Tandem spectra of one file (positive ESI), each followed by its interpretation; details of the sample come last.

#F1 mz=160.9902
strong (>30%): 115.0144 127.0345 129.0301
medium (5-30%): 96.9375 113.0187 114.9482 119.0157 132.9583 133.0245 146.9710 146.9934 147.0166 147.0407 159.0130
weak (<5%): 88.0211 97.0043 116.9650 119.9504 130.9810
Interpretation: Reads as magnesium adduct ion (MgC7H5OS+). Estimated probability 0.63. Eluted at 10.5 min.

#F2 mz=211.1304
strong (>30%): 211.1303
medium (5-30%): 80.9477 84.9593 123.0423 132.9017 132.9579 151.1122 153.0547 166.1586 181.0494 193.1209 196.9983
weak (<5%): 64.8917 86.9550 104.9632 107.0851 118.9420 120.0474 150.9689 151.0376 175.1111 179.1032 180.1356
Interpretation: Tentative composition C10H20NaO3+. Eluted at 10.5 min.

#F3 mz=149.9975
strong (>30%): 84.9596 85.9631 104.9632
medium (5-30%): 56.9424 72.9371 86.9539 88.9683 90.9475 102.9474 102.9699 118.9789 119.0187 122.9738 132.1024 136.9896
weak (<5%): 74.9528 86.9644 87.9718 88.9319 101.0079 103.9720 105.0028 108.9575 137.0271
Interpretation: Reads as inorganic or metal-containing ion. Estimated probability 0.80. Eluted at 10.5 min.

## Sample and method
Sample origin: Mus musculus
Mass spectrometer: Q Exactive HF
Study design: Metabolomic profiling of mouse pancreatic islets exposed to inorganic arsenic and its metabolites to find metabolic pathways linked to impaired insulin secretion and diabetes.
Material: pancreatic islets
Title: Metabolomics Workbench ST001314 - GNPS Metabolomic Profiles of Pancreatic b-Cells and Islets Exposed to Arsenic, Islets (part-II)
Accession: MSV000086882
